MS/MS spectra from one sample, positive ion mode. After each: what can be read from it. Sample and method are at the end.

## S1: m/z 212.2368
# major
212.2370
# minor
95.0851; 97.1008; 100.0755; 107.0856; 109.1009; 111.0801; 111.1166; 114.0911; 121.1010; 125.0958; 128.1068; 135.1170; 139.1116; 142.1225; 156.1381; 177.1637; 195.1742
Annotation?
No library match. No formula scored well. Small ions: 111.1166 C8H15+, 97.1008 C7H13+. tR 19.8 min.

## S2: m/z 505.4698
# major
264.2296 [C15H31NNaO+]; 488.3930
# minor
252.2477; 363.3456; 364.8385; 391.3798; 444.2891; 445.3536; 446.3758; 447.2825; 449.2285; 460.2066; 461.2965; 463.2162; 470.5529; 487.4084; 489.2781; 497.1132
Identity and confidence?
Best ion formula, uncertain: C30H62N2NaO2+. Another ion of the same compound would help confirm this. tR 20.4 min.

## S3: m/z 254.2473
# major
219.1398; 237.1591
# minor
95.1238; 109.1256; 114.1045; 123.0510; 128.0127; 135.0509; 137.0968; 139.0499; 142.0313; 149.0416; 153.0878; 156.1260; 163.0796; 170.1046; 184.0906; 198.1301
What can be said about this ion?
Ion formula C16H32NO+; adduct and structure open. This scan alone may not settle the call. Some main peaks are unassigned, so the spectrum may be mixed. tR 20.4 min.

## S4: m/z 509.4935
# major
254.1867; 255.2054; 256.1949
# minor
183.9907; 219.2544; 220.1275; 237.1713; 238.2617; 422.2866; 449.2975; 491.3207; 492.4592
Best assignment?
Best ion formula, uncertain: C32H63N2O2+. What was isolated is the M+2 isotope of that ion. tR 19.6 min.

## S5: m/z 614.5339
# major
475.4359 [C28H59O5+]; 502.4635 [C33H60NO2+]
# minor
140.0101; 363.2832; 389.3181; 415.2808; 460.4515; 476.4152; 501.5577; 503.4351; 542.5228; 597.5985; 599.5839
Best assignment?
Best ion formula, uncertain: C36H72NO6+. This scan alone may not settle the call. tR 19.7 min.

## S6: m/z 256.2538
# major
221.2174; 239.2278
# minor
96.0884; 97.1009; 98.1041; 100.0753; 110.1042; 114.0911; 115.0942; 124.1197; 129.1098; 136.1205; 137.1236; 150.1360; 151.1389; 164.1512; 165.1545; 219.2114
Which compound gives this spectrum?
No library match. No formula scored well. Neutral losses: NH3 to 239.2278, H2O + NH3 to 221.2174. tR 19.6 min.

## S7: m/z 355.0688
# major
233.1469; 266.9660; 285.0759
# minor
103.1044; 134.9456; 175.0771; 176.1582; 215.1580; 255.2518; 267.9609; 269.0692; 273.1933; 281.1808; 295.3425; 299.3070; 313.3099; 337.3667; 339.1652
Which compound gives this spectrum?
Reads as siloxane background ion. This scan alone may not settle the call. tR 20.2 min.

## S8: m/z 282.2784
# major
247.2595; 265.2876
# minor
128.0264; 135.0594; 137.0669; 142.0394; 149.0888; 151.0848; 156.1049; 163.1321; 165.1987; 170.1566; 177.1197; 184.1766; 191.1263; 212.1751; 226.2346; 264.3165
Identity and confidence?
Best ion formula, uncertain: C18H36NO+. Some main peaks are unassigned, so the spectrum may be mixed. tR 20.6 min.

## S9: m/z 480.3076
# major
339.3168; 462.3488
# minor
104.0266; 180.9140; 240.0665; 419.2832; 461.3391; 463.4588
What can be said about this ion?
Ion formula C23H47NO7P+; adduct and structure open. This scan alone may not settle the call. Some main peaks are unassigned, so the spectrum may be mixed. tR 20.7 min.

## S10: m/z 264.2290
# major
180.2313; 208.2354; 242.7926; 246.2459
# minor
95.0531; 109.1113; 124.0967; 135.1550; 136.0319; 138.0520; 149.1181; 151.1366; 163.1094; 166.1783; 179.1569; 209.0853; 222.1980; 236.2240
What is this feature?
Best ion formula, uncertain: C15H31NNaO+. Another ion of the same compound would help confirm this. tR 20.1 min.

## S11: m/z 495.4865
# major
242.2478 [C15H32NO+]; 254.2472 [C16H32NO+]; 267.1628; 285.1732
# minor
104.1069 [C5H14NO+]; 117.0328; 143.9761; 219.2105 [C16H27+]; 237.2215 [C16H29O+]; 240.9420; 241.9437; 242.9444; 243.1004; 263.9109; 267.0032; 297.1342; 383.1177; 419.7730
Best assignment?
Best ion formula, uncertain: C31H63N2O2+. This scan alone may not settle the call. tR 20.0 min.
Ranked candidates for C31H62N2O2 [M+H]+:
- N-[(pentadecanoylamino)methyl]pentadecanamide, CCCCCCCCCCCCCCC(=O)NCNC(=O)CCCCCCCCCCCCCC 17%
- other 83%

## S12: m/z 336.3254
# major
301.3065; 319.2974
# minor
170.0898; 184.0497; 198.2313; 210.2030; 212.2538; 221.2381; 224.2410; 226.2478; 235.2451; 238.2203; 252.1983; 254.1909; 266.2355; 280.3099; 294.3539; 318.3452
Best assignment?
Ion formula C22H42NO+; adduct and structure open. This scan alone may not settle the call. tR 20.4 min.

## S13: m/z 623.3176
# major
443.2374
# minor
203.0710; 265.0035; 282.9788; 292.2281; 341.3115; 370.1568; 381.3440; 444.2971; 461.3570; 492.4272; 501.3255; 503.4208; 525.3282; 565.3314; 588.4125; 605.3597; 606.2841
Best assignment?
Ion formula C27H53NaO12P+; adduct and structure open. This scan alone may not settle the call. tR 19.8 min.

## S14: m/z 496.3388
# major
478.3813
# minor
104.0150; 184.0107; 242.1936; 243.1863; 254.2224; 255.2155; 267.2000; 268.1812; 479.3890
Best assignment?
Best ion formula, uncertain: C24H51NO7P+. This scan alone may not settle the call. Some main peaks are unassigned, so the spectrum may be mixed. tR 19.9 min.

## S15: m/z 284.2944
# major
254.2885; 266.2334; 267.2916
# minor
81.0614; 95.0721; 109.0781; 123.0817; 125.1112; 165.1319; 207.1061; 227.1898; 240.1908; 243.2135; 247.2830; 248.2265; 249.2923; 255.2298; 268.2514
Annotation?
Best ion formula, uncertain: C18H38NO+. tR 20.8 min.

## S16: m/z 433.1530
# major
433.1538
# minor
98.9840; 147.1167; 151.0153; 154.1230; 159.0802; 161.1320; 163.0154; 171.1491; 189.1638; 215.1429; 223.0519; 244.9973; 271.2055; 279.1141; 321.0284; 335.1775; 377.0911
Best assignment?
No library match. Formula candidates: C24H27NaO4P+ 0.14. Neutral losses: C4H8 to 377.0911. Small ions: 171.1491 C9H19N2O+, 161.1320 C12H17+, 147.1167 C11H15+. tR 20.5 min.

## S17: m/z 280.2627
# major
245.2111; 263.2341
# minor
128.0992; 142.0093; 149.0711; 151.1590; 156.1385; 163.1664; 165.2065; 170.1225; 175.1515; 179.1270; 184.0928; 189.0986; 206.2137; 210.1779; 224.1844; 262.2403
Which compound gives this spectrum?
Best ion formula, uncertain: C18H34NO+. tR 20.2 min.

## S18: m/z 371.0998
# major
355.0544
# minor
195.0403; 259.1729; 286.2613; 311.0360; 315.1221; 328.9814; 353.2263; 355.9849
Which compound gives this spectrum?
Reads as siloxane background ion. This scan alone may not settle the call. tR 20.4 min.

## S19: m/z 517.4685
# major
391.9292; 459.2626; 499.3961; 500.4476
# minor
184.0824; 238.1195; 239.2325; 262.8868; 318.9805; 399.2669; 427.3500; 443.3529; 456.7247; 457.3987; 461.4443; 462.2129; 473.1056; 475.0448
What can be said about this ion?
Best ion formula, uncertain: C31H62N2NaO2+. Another ion of the same compound would help confirm this. tR 20.1 min.

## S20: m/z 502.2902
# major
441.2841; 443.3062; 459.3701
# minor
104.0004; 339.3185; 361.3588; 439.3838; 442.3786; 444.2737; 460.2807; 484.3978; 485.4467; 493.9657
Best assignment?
Ion formula C23H46NNaO7P+; adduct and structure open. This scan alone may not settle the call. Some main peaks are unassigned, so the spectrum may be mixed. tR 20.8 min.

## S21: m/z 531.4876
# major
278.2922; 390.3359 [C25H44NO2+]
# minor
243.2726; 254.1996; 261.2280; 389.3581; 391.3390; 404.2814; 430.3640; 431.3143; 472.4449; 473.3641; 485.1604; 486.3364; 487.4062; 513.3952; 514.4948; 523.3763
Which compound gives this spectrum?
Best ion formula, uncertain: C34H63N2O2+. This scan alone may not settle the call. tR 19.7 min.

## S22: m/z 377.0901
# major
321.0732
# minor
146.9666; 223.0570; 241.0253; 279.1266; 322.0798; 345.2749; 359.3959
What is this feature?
Likely calcium adduct ion: CaC17H21O7+. This scan alone may not settle the call. tR 20.6 min.

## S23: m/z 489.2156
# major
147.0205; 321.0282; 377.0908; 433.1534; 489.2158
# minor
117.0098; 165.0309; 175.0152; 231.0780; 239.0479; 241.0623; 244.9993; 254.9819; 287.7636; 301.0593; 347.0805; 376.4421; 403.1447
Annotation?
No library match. Formula candidates: C28H35NaO4P+ 0.18. Neutral losses: C4H8 to 433.1534. tR 20.5 min.

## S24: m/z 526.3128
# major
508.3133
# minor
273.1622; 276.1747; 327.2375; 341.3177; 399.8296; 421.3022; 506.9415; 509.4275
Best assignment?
Best ion formula, uncertain: C24H49NO9P+. This scan alone may not settle the call. Some main peaks are unassigned, so the spectrum may be mixed. tR 19.9 min.

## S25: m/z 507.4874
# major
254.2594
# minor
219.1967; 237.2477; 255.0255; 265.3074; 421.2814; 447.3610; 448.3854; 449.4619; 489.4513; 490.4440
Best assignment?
Ion formula C32H63N2O2+; adduct and structure open. This scan alone may not settle the call. tR 20.6 min.

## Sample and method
Sample origin: Homo sapiens
Mass spectrometer: LTQ Orbitrap Velos
Material: Calu-3 2B4 cells
Time: 3 hours
Treatment: MERS-CoV delta16 mutant infection
Method: lipidomics, positive mode
Dataset: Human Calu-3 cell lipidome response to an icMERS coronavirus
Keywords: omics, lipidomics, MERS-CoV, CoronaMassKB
